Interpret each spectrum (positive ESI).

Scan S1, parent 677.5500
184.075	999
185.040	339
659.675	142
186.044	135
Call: Best ion formula, uncertain: C37H76N2O6P+. What was isolated is the M+2 isotope of that ion. RT 970 s.

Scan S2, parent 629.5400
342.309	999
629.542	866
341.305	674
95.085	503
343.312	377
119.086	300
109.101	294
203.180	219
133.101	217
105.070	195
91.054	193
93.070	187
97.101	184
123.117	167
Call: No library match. Formula: undetermined. Small ions: 133.101 C10H13+, 123.117 C9H15+, 119.086 C9H11+, 109.101 C8H13+, 105.070 C8H9+, 97.101 C7H13+, 95.085 C7H11+, 93.070 C7H9+, 91.054 C7H7+. RT 1021 s.

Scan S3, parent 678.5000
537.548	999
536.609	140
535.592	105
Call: Likely inorganic or metal-containing ion. A better scan would help confirm this. Confidence 0.78. RT 1091 s.

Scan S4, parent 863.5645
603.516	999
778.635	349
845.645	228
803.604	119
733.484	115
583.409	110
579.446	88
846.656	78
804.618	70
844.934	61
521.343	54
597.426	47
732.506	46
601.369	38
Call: C45H84O13P+; most likely C45H83O13P as [M+H]+. No structure assigned. A better scan would help confirm this. Confidence 0.71. RT 1037 s.
Annotated peaks: 579.446 C31H63O9+ | 597.426 C34H62O6P+ | 603.516 C42H67O2+ | 733.484 C35H74O13P+

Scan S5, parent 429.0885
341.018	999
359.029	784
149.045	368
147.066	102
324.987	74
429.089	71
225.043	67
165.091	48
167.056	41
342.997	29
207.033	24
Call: Likely siloxane background ion. Confidence 0.95. RT 988 s.

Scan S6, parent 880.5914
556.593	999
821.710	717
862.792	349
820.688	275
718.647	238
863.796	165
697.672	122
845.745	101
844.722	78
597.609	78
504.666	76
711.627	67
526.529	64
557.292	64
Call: Best ion formula, uncertain: C45H87NO13P+. RT 1036 s.

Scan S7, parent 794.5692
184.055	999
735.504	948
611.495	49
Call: Best ion formula, uncertain: C45H81NO8P+. A better scan would help confirm this. Much of the strong signal is not assigned to this ion. RT 1081 s.

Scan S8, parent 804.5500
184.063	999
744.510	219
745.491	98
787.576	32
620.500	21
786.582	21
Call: The ion is C46H79NO8P+. A better scan would help confirm this. RT 1006 s.

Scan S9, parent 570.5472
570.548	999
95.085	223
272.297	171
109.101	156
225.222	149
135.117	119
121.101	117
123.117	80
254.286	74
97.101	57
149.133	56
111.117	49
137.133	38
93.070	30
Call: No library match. Formula: undetermined. Small ions: 149.133 C11H17+, 137.133 C10H17+, 135.117 C10H15+, 123.117 C9H15+, 121.101 C9H13+, 111.117 C8H15+, 109.101 C8H13+, 97.101 C7H13+, 95.085 C7H11+, 93.070 C7H9+. RT 960 s.

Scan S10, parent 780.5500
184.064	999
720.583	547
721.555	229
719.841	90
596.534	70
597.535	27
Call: Best ion formula, uncertain: C44H79NO8P+. A better scan would help confirm this. Confidence 0.68. RT 1059 s.
Annotated peaks: 721.555 C43H78O6P+ loss of CHNO2

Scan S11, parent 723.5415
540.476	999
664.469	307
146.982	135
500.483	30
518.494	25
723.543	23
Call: Tentatively the lipid SM 34:2;O2 (C39H77N2O6P, [M+Na]+). Confidence 0.54. RT 982 s.
Annotated peaks: 146.982 C2H5NaO4P+ | 664.469 C36H68NNaO6P+ loss of C3H9N | 723.543 C39H77N2NaO6P+ (precursor)

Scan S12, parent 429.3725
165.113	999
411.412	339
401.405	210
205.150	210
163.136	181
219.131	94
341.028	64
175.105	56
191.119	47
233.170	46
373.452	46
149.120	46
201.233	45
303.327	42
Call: The ion is C29H49O2+. A better scan would help confirm this. Much of the strong signal is not assigned to this ion. RT 1006 s.

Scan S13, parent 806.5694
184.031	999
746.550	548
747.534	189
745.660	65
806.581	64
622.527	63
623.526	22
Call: C46H81NO8P+; most likely C46H80NO8P as [M+H]+. No structure assigned. A better scan would help confirm this. Confidence 0.84. RT 1090 s.
Annotated peaks: 746.550 C44H77NO6P+ loss of C2H4O2 | 747.534 C44H76O7P+ loss of C2H5NO

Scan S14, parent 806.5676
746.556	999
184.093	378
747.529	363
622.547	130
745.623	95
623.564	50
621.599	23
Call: Best ion formula, uncertain: C46H81NO8P+. A better scan would help confirm this. RT 1064 s.

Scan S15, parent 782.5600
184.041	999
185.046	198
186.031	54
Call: Best ion formula, uncertain: C44H79NO8P+. What was isolated is the M+2 isotope of that ion. RT 974 s.

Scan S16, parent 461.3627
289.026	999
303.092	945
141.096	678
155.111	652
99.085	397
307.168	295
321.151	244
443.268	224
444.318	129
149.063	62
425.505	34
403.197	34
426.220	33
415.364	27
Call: The ion is C29H49O4+. A better scan would help confirm this. Much of the strong signal is not assigned to this ion. RT 1003 s.

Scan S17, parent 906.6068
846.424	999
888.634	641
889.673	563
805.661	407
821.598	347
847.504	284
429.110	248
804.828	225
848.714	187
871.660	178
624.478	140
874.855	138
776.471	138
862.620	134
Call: Best ion formula, uncertain: C47H89NO13P+. Much of the strong signal is not assigned to this ion. RT 1071 s.

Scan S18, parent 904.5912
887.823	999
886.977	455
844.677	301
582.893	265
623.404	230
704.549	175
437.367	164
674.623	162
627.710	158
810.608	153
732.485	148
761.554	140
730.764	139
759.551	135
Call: Best ion formula, uncertain: C47H87NO13P+. RT 1028 s.

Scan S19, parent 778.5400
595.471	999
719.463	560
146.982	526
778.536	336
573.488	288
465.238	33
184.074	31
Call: Best ion formula, uncertain: C42H78NNaO8P+. Likely class: Glycerophospholipids. Confidence 0.51. RT 1034 s.
Annotated peaks: 146.982 C2H5NaO4P+ | 719.463 C39H69NaO8P+ loss of C3H9N | 778.536 C42H78NNaO8P+ (precursor)

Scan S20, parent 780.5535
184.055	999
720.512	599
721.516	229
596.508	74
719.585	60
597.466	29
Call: Best ion formula, uncertain: C44H79NO8P+. A better scan would help confirm this. Much of the strong signal is not assigned to this ion. RT 1029 s.

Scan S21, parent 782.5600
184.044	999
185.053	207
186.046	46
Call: Best ion formula, uncertain: C44H79NO8P+. What was isolated is the M+2 isotope of that ion. Confidence 0.73. RT 1015 s.

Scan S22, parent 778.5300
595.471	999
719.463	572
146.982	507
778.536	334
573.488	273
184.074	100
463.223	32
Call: Best ion formula, uncertain: C42H78NNaO8P+. Confidence 0.51. RT 1067 s.
Annotated peaks: 146.982 C2H5NaO4P+ | 719.463 C39H69NaO8P+ loss of C3H9N | 778.536 C42H78NNaO8P+ (precursor)

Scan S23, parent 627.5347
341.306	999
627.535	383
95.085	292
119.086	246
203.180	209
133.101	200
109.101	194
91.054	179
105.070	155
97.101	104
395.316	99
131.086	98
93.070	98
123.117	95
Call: Best ion formula, uncertain: C41H71O4+. RT 1027 s.
Annotated peaks: 91.054 C7H7+ | 93.070 C7H9+ | 95.085 C7H11+ | 97.101 C7H13+ | 105.070 C8H9+ | 109.101 C8H13+ | 119.086 C9H11+ | 123.117 C9H15+ | 131.086 C10H11+ | 133.101 C10H13+ | 203.180 C15H23+ | 341.306 C21H41O3+ | 395.316 C24H43O4+ | 627.535 C41H71O4+ (precursor)

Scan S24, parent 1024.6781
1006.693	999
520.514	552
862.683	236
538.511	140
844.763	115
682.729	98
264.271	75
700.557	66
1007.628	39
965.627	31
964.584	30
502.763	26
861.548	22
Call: Best ion formula, uncertain: C52H98NO18+. Much of the strong signal is not assigned to this ion. RT 1070 s.

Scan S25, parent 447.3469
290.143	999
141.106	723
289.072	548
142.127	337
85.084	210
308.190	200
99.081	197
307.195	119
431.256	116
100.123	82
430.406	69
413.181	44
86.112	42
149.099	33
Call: Best ion formula, uncertain: C28H47O4+. Much of the strong signal is not assigned to this ion. RT 963 s.

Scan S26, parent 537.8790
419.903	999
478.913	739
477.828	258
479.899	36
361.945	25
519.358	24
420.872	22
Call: Likely inorganic or metal-containing ion. Confidence 0.80. RT 985 s.

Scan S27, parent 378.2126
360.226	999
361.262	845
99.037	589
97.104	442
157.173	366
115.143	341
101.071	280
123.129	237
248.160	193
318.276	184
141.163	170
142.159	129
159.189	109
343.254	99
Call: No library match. Formula: undetermined. Small ions: 142.159 C9H20N+, 101.071 C4H9N2O+. RT 1002 s.

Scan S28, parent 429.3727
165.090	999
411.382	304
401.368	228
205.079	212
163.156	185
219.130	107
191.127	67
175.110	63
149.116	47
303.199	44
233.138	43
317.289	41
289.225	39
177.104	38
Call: Best ion formula, uncertain: C29H49O2+. RT 961 s.

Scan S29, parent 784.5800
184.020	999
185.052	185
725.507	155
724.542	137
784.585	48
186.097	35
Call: Best ion formula, uncertain: C44H83NO8P+. A better scan would help confirm this. RT 1082 s.

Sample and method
Mass spectrometer: LTQ Velos ETD
Study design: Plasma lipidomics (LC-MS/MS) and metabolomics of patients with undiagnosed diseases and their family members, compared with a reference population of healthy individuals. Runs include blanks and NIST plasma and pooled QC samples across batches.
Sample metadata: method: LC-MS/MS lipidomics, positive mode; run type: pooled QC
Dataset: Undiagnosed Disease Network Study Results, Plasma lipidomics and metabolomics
